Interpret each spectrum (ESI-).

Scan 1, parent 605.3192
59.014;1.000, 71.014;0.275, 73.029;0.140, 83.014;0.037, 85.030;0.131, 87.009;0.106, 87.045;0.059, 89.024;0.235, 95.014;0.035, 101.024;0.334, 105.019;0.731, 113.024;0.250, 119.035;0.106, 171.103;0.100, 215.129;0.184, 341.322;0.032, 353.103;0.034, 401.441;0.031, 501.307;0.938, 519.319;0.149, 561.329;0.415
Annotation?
Losses from the precursor: CO2 to 561.329, C3H2O3 to 519.319. Likely formula C29H50O13 ([M-H]-, ion C29H49O13-). CE 27.5.

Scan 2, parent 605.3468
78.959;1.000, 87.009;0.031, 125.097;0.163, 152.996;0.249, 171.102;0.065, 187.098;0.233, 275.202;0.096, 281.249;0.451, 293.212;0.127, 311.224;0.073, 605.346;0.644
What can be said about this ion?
Fragment formulas: 281.249 C18H33O2-, 152.996 C3H6O5P-, 78.959 O3P-. A weak lead: PA 27:2;O2, C30H55O10P, [M-H]-. CE 27.5.

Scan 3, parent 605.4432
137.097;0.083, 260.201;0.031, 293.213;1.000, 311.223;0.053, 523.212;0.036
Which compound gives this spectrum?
Fragments: 311.223 C18H31O4-, 293.213 C18H29O3-, 137.097 C9H13O-. Best ion formula, uncertain: C36H61O7-. CE 27.5.

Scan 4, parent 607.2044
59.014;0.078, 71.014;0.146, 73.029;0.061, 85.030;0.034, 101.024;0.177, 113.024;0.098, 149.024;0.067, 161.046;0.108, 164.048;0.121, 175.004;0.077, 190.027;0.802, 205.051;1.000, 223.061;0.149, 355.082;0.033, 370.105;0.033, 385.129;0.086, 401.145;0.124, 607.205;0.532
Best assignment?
Likely formula C29H36O14 ([M-H]-, ion C29H35O14-). CE 27.5.
Structure candidates for C29H36O14 [M-H]-, most likely first: COc1cc(C=CC(=O)OCC2(O)COC(OCC3OC(OCc4ccccc4)C(O)C(O)C3O)C2O)cc(OC)c1O (in silico), p=0.11; not listed, p=0.89

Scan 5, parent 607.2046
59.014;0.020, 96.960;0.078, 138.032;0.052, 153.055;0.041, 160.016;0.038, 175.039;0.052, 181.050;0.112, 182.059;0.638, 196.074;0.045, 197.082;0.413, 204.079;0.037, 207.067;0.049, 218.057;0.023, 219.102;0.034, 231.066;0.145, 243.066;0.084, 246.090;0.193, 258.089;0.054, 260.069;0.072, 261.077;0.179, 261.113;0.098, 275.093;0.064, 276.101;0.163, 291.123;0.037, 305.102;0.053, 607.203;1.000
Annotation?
Formula candidates: C30H31N4O10- 0.09. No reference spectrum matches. CE 27.5.

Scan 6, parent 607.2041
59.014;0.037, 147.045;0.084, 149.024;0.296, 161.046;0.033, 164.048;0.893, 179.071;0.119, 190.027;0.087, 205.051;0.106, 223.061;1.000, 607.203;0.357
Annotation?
Assigned ions: 223.061 C11H11O5-, 205.051 C11H9O4-, 179.071 C10H11O3-, 149.024 C8H5O3-, 147.045 C9H7O2-. Best ion formula, uncertain: C29H35O14-. CE 27.5.

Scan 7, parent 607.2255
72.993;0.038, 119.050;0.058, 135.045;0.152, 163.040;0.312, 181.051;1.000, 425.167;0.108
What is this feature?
Best ion formula, uncertain: C26H39O16-. CE 27.5.

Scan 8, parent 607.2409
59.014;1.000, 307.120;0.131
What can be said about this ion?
Small ions: 59.014 C2H3O2-. Formula candidates: C30H39O13- 0.45. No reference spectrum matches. CE 27.5.

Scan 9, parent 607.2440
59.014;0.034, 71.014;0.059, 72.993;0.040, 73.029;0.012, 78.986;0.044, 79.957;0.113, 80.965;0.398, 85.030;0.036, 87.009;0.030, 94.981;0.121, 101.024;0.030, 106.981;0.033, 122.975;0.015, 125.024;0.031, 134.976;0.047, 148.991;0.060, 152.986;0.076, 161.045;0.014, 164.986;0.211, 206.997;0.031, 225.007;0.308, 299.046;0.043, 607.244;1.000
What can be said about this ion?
Fragment formulas: 225.007 C6H9O7S-, 164.986 C4H5O5S-, 80.965 HO3S-. Best ion formula, uncertain: C27H43O13S-. CE 27.5.

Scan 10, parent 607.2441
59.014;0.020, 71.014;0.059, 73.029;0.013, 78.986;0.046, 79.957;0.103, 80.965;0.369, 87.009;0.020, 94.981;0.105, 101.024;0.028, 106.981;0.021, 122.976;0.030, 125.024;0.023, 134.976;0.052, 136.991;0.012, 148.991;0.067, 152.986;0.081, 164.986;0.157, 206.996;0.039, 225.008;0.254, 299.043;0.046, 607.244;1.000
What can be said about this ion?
Best ion formula, uncertain: C27H43O13S-. CE 27.5.

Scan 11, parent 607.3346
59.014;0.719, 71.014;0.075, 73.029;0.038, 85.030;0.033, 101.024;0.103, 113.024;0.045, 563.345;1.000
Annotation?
Losses from the precursor: CO2 to 563.345. Likely formula C29H52O13 ([M-H]-, ion C29H51O13-). CE 27.5.

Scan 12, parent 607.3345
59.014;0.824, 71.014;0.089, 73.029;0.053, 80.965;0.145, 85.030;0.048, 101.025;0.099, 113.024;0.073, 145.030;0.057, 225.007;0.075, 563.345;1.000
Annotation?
Losses from the precursor: CO2 to 563.345. Assigned ions: 563.345 C28H51O11-, 145.030 C9H5O2-, 113.024 C5H5O3-, 101.025 C4H5O3-, 71.014 C3H3O2-, 59.014 C2H3O2-. Likely formula C29H52O13 ([M-H]-, ion C29H51O13-). CE 27.5.

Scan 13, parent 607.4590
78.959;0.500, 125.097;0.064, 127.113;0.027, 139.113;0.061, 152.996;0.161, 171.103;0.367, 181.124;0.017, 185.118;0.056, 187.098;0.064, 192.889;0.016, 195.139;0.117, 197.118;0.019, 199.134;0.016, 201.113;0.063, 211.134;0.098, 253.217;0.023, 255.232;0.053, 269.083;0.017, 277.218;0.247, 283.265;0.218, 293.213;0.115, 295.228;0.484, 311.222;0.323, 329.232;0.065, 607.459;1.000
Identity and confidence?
Small ions: 171.103 C9H15O3-, 139.113 C9H15O-, 127.113 C8H15O-, 125.097 C8H13O-. No confident formula. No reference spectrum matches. CE 27.5.

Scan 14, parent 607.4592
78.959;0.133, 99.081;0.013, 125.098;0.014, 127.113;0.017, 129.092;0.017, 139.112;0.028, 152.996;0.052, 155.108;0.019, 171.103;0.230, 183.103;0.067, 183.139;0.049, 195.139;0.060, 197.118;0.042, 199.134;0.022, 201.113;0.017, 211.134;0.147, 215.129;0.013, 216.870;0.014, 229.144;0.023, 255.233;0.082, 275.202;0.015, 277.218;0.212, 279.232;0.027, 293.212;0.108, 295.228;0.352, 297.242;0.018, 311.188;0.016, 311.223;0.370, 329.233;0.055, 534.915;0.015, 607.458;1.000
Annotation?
Small ions: 171.103 C9H15O3-, 155.108 C9H15O2-. No confident formula. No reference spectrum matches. CE 27.5.

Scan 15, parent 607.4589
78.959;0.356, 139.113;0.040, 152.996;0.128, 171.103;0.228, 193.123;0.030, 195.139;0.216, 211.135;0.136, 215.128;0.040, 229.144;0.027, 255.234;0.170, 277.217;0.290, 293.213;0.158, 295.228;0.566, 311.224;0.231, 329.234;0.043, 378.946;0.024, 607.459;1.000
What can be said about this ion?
Small ions: 171.103 C9H15O3-, 139.113 C9H15O-. No confident formula. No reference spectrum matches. CE 27.5.

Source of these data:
Study organism: Coptis chinensis
Mass spectrometer: Q Exactive
Dataset: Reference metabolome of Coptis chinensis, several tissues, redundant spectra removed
